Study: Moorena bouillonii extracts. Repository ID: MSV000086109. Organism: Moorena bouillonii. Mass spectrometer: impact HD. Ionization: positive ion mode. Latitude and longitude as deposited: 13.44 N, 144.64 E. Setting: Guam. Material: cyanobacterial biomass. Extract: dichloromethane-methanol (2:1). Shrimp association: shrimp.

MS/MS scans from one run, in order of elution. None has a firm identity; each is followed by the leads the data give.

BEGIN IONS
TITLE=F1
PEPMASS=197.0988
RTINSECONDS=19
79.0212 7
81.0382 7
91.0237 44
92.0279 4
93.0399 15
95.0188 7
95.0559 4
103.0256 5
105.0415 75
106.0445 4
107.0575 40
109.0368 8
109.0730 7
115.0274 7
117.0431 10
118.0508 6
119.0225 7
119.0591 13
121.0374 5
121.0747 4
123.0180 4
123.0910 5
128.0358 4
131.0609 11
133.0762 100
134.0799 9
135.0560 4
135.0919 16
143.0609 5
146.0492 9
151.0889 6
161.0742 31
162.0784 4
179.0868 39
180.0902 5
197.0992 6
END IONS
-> Losses from the precursor: H2O to 179.0868. Fragments with one fitting formula: 135.0919 C8H11N2+.

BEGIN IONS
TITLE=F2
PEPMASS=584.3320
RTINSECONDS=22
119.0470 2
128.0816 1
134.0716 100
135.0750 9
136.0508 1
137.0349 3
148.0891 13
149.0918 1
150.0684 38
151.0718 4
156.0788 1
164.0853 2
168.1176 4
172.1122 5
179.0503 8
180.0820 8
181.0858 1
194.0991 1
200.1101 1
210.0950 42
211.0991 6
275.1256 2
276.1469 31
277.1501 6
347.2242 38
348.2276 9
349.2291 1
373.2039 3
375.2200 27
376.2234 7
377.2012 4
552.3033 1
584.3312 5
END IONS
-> Fragments with one fitting formula: 172.1122 C12H14N+, 134.0716 C7H8N3+.

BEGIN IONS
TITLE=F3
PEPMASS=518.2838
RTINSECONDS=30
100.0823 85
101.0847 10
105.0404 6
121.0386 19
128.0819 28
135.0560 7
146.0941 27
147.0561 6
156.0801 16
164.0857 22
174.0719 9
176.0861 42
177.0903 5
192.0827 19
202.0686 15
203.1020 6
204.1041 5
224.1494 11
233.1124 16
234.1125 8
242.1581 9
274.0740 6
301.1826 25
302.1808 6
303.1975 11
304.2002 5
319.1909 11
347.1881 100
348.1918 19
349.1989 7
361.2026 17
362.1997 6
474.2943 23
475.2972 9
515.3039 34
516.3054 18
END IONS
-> Losses from the precursor: CO2 to 474.2943. Fragments with one fitting formula: 128.0819 C5H10N3O+.

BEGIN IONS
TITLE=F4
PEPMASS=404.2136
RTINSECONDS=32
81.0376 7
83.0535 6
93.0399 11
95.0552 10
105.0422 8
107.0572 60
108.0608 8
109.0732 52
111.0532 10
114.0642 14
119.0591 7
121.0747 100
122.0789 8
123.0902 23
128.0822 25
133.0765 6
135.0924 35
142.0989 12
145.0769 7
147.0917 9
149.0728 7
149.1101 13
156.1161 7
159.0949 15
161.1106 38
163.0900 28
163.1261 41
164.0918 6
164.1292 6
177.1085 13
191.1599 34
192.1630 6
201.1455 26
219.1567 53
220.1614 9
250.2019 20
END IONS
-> Fragments with one fitting formula: 147.0917 C9H11N2+, 133.0765 C8H9N2+, 128.0822 C5H10N3O+.

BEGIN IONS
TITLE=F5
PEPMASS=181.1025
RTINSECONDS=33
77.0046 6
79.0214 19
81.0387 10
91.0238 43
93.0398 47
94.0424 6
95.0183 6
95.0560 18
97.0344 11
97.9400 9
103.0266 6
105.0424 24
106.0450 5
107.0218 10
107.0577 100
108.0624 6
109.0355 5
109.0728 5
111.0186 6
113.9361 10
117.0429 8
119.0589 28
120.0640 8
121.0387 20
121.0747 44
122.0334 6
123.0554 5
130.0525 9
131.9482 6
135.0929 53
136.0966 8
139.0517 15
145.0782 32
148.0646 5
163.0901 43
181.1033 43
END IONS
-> Unknown.

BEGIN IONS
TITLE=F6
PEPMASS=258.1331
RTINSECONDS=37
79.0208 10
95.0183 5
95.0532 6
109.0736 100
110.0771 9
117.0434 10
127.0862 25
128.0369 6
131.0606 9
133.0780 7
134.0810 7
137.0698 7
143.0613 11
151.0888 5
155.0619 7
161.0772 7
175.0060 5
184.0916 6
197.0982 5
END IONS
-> Fragments with one fitting formula: 134.0810 C5H12NO3+, 131.0606 C8H7N2+, 127.0862 C6H11N2O+.

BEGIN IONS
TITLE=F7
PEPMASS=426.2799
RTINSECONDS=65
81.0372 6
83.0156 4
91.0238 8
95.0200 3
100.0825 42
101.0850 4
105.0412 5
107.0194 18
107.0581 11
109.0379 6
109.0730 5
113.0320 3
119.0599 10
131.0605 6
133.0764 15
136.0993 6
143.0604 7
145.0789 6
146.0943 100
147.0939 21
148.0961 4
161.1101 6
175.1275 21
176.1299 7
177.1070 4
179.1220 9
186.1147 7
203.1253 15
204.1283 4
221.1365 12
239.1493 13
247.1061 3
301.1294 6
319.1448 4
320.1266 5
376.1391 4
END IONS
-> Fragments with one fitting formula: 143.0604 C9H7N2+, 133.0764 C8H9N2+, 131.0605 C8H7N2+, 119.0599 C7H7N2+.

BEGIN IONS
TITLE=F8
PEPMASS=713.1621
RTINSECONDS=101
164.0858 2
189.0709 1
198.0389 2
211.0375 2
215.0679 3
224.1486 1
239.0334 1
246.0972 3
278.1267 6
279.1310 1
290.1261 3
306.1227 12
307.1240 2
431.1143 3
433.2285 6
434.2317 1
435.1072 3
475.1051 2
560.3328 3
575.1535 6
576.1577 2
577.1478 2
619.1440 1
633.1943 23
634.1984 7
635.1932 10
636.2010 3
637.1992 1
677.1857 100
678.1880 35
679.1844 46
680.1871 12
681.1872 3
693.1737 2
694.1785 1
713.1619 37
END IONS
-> Losses from the precursor: HCl to 677.1857, HPO3 to 633.1943.

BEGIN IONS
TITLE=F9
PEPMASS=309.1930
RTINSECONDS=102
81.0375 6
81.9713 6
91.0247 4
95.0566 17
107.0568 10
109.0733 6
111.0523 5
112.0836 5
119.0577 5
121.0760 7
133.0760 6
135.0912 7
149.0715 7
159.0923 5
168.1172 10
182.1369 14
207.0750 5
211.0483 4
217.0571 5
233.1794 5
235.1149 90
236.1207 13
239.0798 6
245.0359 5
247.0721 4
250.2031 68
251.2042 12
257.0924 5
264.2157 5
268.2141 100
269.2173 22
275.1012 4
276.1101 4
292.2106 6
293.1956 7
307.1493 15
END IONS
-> Fragments with one fitting formula: 135.0912 C8H11N2+, 133.0760 C8H9N2+, 121.0760 C7H9N2+.

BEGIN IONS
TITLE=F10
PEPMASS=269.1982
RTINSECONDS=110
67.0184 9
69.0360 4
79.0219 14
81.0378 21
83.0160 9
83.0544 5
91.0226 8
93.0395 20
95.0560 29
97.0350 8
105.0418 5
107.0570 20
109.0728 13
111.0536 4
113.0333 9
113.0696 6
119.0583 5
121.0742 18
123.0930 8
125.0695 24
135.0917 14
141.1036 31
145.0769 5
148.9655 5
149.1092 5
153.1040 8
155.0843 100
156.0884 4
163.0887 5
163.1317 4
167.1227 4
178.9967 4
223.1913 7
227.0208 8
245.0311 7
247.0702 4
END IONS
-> Fragments with one fitting formula: 135.0917 C8H11N2+, 67.0184 C4H3O+.

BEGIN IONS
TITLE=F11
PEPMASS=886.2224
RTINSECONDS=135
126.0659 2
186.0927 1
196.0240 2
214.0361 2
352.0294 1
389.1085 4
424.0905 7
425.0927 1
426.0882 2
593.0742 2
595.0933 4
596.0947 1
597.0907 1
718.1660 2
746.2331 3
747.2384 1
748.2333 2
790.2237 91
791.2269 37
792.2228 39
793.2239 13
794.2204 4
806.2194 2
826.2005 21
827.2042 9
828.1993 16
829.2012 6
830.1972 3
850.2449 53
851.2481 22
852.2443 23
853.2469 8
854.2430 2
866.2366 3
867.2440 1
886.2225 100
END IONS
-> Losses from the precursor: HCl to 850.2449, C2H4O2 to 826.2005.

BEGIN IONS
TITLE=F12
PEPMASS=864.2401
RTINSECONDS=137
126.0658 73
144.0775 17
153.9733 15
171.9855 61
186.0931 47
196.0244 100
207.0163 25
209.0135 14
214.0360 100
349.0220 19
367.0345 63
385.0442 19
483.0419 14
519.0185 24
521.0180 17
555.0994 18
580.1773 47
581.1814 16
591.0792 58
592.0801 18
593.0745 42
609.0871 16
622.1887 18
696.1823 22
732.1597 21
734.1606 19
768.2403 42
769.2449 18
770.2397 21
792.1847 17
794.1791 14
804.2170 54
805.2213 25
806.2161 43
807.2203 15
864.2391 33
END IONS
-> Losses from the precursor: C2H4O2 to 804.2170. Fragments with one fitting formula: 126.0658 C5H8N3O+.

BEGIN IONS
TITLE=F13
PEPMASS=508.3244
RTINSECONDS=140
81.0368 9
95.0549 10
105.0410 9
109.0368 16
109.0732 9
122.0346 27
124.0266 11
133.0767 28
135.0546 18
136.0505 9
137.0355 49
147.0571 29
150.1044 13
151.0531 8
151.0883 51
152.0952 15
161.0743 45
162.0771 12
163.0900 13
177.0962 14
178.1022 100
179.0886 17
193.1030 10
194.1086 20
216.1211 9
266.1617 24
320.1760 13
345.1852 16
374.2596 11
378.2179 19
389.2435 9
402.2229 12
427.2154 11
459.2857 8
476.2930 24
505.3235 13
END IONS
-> Fragments with one fitting formula: 122.0346 C5H4N3O+.

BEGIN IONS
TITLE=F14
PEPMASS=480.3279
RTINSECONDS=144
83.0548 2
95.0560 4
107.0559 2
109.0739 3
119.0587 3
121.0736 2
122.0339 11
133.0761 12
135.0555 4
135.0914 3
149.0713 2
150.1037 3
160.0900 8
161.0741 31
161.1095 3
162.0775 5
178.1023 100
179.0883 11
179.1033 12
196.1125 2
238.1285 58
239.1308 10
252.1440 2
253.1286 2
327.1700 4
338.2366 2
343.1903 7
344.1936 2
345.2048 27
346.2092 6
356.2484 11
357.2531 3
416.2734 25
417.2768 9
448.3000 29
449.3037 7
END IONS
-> Losses from the precursor: CH4O to 448.3000. Fragments with one fitting formula: 133.0761 C8H9N2+.

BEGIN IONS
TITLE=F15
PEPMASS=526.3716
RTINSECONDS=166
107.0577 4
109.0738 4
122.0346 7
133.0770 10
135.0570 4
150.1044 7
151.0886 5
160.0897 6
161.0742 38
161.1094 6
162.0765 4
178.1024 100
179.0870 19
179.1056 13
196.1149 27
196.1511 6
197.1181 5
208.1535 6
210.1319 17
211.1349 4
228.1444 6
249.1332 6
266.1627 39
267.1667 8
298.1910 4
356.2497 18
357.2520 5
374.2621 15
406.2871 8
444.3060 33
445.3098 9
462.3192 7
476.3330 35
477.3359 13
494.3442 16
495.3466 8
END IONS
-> Losses from the precursor: CH4O to 494.3442. Fragments with one fitting formula: 122.0346 C5H4N3O+.
